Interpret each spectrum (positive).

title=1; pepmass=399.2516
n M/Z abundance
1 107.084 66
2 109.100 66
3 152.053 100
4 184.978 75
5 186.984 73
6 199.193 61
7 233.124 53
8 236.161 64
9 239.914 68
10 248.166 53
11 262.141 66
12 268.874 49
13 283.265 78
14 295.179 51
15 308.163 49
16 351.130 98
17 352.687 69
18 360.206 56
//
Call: Tentative composition C18H40O7P+. This ion alone may not settle the call. Much of the strong signal is not assigned to this ion. Eluted at 6.0 min.

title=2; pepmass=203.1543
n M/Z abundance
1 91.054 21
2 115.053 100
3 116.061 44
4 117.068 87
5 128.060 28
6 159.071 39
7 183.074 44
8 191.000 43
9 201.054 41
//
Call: Tentative composition C13H19N2+. Eluted at 4.8 min.
Peak assignments: 117.068: C9H9+ loss of C4H10N2; 115.053: C9H7+ loss of C4H12N2; 91.054: C7H7+
Ranked candidates for C13H18N2 [M+H]+: 1-methyl-4-[(E)-2-phenylethenyl]diazinane, CN1CCC(C=Cc2ccccc2)CN1: 0.09; 1-[(E)-3-phenylprop-2-enyl]piperazine, C(=Cc1ccccc1)CN1CCNCC1: 0.04; not listed: 0.87

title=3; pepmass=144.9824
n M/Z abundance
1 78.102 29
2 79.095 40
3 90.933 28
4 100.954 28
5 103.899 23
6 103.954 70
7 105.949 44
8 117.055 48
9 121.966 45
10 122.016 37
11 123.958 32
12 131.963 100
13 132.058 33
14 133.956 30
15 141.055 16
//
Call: Reads as inorganic or metal-containing ion. This scan alone may not settle the call. Eluted at 9.1 min.

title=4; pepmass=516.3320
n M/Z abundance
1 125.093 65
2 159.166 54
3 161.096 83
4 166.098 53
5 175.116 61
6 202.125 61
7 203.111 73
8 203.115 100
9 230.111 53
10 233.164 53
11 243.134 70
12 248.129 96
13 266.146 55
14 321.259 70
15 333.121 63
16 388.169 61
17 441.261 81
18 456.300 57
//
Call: Likely formula C28H47NO6 ([M+Na]+, ion C28H47NNaO6+). This scan alone may not settle the call. Eluted at 7.4 min.
Peak assignments: 441.261: C25H38NaO5+ loss of C3H9NO; 388.169: C19H27NNaO6+; 321.259: C17H37O5+; 248.129: C14H18NO3+; 243.134: C14H20NaO2+; 161.096: C11H13O+; 125.093: C6H14NaO+

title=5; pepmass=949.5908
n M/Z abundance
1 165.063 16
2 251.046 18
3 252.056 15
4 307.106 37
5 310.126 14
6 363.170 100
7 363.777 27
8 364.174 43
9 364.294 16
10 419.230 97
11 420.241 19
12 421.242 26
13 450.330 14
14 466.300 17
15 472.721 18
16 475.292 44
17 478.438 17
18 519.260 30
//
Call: Tentative composition C56H87O8P2+. This ion alone may not settle the call. Eluted at 7.7 min.

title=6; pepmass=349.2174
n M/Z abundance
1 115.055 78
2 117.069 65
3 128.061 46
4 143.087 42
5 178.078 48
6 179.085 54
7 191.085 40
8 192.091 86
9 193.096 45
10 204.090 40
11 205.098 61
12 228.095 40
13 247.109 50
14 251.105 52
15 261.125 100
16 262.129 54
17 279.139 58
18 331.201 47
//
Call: Tentatively Arotinoid acid, CC(=Cc1ccc(C(=O)O)cc1)c1ccc2c(c1)C(C)(C)CCC2(C)C (C24H28O2, [M+H]+). Eluted at 6.9 min.
Peak assignments: 331.201: C24H27O+ loss of H2O; 279.139: C19H19O2+ loss of C5H10; 261.125: C19H17O+ loss of C5H12O; 251.105: C17H15O2+ loss of C7H14; 247.109: C18H15O+; 205.098: C16H13+; 191.085: C15H11+; 179.085: C14H11+; 143.087: C11H11+; 117.069: C9H9+; 115.055: C9H7+
Ranked candidates for C24H28O2 [M+H]+: Arotinoid acid, CC(=Cc1ccc(C(=O)O)cc1)c1ccc2c(c1)C(C)(C)CCC2(C)C: 0.57; CC(=Cc1cccc(C(=O)O)c1)c1ccc2c(c1)C(C)(C)CCC2(C)C: 0.11; CC(=Cc1ccc2c(c1)C(C)(C)CCC2(C)C)c1ccc(C(=O)O)cc1: 0.07; not listed: 0.25

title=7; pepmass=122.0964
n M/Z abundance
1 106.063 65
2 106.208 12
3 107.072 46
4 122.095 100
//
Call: Tentatively N,N-Dimethylaniline, CN(C)c1ccccc1 (C8H11N, [M+H]+). Likely class: Pyridines and derivatives. Eluted at 6.7 min.
Peak assignments: 122.095: C8H12N+ (precursor); 106.063: C7H8N+ loss of CH4
Ranked candidates for C8H11N [M+H]+: N,N-Dimethylaniline, CN(C)c1ccccc1: 0.58; 2,4,6-Trimethylpyridine, Cc1cc(C)nc(C)c1: 0.05; not listed: 0.37

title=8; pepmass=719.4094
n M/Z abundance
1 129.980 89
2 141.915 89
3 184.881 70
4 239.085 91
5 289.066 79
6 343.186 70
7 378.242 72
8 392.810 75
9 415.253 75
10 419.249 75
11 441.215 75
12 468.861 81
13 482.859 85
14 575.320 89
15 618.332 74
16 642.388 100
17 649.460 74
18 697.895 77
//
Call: Tentative composition C48H56NaO4+. This ion alone may not settle the call. Much of the strong signal is not assigned to this ion. Eluted at 6.9 min.

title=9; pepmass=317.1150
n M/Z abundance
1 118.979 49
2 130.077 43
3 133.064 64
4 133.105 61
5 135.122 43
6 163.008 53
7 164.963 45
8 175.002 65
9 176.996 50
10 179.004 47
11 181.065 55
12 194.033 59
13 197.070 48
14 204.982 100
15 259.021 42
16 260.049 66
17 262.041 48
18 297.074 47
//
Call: Tentative composition C16H22KO4+. This ion alone may not settle the call. Much of the strong signal is not assigned to this ion. Eluted at 6.2 min.

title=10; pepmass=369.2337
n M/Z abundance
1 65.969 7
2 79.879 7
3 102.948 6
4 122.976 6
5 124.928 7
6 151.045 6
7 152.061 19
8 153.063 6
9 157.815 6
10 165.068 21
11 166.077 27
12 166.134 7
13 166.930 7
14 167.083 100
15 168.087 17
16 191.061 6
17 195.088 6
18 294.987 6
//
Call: Tentatively Cinnarizine, C(=Cc1ccccc1)CN1CCN(C(c2ccccc2)c2ccccc2)CC1 (C26H28N2, [M+H]+). Much of the strong signal is not assigned to this ion. Eluted at 4.8 min.

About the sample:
MS platform: maXis
Study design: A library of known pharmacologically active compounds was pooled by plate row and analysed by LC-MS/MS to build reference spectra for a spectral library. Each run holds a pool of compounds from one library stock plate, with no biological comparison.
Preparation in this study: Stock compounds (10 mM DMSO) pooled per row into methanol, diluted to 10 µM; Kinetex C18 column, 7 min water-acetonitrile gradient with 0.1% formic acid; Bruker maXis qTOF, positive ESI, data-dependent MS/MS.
Dose: 10 µM
Extract: methanol
Run type: standard
Title: NIH Pharmacologically Active Library
